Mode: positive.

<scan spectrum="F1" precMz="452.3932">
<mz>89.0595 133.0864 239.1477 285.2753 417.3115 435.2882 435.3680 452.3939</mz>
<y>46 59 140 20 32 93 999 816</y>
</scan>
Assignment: [M+NH4]+ of C24H50O6; a weak lead is CCCCCCCCCCCCCCOCCOCCOCCOCCOCCO or something close to it. Likely class: Organooxygen compounds. Retention time: 164 s.
Candidates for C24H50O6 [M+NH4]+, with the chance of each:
- CCCCCCCCCCCCCCOCCOCCOCCOCCOCCO 0.63
- something else 0.37
Fragment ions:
- 452.3939 C24H54NO6+ precursor
- 435.3680 C24H51O6+ loss of NH3
- 239.1477 C10H23O6+

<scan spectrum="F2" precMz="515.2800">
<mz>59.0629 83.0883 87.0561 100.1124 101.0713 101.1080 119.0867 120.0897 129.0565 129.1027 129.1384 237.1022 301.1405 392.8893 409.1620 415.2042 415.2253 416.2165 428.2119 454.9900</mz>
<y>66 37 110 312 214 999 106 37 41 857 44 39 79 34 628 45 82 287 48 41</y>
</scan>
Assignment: Low-mass fragments fit 101.1080 C5H13N2+, 101.0713 C4H9N2O+, 100.1124 C6H14N+, 87.0561 C3H7N2O+. Formula: undetermined. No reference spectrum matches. Retention time: 37 s.

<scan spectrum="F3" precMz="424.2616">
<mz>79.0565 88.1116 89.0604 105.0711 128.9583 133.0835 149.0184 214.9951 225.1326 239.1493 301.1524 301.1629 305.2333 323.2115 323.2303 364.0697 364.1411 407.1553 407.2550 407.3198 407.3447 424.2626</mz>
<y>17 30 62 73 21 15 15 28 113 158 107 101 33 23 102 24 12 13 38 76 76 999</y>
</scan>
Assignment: Low-mass fragments fit 89.0604 C4H9O2+, 88.1116 C5H14N+. Commonly read as 89.0604 (polyethylene glycol unit), though other structures fit. Formula: undetermined. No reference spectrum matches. Retention time: 152 s.

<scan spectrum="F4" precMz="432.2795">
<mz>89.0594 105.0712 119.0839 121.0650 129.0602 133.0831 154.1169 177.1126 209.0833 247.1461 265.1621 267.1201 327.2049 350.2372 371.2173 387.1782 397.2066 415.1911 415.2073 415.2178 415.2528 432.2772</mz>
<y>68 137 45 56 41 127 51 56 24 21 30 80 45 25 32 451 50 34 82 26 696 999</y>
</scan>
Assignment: Tentatively Nonaethylene glycol, OCCOCCOCCOCCOCCOCCOCCOCCOCCO (C18H38O10, [M+NH4]+). A better scan would help confirm this. Retention time: 27 s.
Candidates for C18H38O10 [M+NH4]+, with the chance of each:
- Nonaethylene glycol, OCCOCCOCCOCCOCCOCCOCCOCCOCCO 0.61
- something else 0.39
Fragment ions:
- 432.2772 C18H42NO10+ precursor
- 415.2528 C18H39O10+ loss of NH3
- 177.1126 C8H17O4+
- 121.0650 C8H9O+
- 105.0712 C8H9+
- 89.0594 C4H9O2+

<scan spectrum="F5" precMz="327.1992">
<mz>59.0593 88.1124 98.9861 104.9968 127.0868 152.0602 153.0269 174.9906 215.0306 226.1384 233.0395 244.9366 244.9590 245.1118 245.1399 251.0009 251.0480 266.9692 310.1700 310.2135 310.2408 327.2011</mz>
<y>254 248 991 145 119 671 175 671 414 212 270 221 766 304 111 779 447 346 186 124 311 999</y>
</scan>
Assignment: Tentative composition C14H31O8+. This spectrum alone may not be enough to confirm it. Retention time: 26 s.

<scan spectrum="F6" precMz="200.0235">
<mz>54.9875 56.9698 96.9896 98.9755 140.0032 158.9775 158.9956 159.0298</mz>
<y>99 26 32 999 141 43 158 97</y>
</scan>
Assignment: Likely calcium adduct ion: CaC6H10NO4+. Retention time: 159 s.

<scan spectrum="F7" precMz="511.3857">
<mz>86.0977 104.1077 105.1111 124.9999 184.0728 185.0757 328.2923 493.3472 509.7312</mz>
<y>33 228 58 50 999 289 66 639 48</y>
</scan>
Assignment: Likely formula C25H52NO6P ([M+NH4]+, ion C25H56N2O6P+). Likely class: Glycerophospholipids. Retention time: 124 s.
Fragment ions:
- 184.0728 C5H15NO4P+
- 124.9999 C2H6O4P+
- 104.1077 C5H14NO+

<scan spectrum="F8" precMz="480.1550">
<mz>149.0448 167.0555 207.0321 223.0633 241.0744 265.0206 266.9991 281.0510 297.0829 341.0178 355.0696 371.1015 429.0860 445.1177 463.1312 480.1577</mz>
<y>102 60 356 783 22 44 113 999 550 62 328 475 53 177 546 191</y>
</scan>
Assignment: Precursor loses NH3 to 463.1312, H2O + NH3 to 445.1177. Formula: undetermined. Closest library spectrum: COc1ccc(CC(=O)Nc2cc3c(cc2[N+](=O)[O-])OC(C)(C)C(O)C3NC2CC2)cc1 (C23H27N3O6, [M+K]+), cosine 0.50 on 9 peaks; too weak to name it. Retention time: 127 s.

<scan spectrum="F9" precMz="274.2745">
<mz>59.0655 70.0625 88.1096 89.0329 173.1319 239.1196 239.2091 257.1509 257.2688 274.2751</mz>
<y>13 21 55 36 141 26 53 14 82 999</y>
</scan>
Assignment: Tentative composition C16H36NO2+. Retention time: 160 s.

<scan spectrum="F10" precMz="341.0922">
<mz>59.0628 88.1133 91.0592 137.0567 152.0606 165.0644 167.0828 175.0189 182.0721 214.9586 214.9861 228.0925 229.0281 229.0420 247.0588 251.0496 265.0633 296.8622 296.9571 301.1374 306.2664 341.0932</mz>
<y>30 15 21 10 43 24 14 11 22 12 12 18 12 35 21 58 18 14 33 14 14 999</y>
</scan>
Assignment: Likely formula C19H17O4P ([M+H]+, ion C19H18O4P+). Retention time: 149 s.

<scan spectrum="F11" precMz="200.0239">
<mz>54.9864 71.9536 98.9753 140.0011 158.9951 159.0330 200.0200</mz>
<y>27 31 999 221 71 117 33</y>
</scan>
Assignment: Likely calcium adduct ion: CaC6H10NO4+. Retention time: 56 s.

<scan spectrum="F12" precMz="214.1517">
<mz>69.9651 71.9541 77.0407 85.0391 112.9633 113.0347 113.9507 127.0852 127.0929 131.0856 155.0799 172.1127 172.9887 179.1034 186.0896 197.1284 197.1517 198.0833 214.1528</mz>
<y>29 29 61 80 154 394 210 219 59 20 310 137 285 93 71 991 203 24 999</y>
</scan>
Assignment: Precursor loses C3H9N to 155.0799. Formula: undetermined. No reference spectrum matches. Retention time: 178 s.

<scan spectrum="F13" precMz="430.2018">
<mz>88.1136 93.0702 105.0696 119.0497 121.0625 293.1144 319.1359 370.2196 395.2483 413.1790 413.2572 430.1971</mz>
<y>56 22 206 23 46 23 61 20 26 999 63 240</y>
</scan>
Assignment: Candidate ion formulas, none certain: C22H33NNaO4S+, score 0.08. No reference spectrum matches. Retention time: 32 s.

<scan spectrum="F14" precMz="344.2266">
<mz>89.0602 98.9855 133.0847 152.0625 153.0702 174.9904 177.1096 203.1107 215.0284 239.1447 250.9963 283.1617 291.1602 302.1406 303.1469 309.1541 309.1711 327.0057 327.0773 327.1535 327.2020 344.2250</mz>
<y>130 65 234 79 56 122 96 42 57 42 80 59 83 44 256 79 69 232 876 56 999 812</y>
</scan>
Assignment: Tentative composition C14H34NO8+. This spectrum alone may not be enough to confirm it. Retention time: 26 s.

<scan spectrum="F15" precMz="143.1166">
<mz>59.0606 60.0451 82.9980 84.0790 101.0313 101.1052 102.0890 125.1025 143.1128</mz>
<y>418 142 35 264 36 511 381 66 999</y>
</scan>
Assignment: Precursor loses C2H2O to 101.1052. Low-mass fragments fit 59.0606 C2H7N2+. Formula: undetermined. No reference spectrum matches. Retention time: 9 s.

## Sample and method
Method: positive mode QTOF lipidomics
Material: lipid standard mixture
Run type: standard
Dataset: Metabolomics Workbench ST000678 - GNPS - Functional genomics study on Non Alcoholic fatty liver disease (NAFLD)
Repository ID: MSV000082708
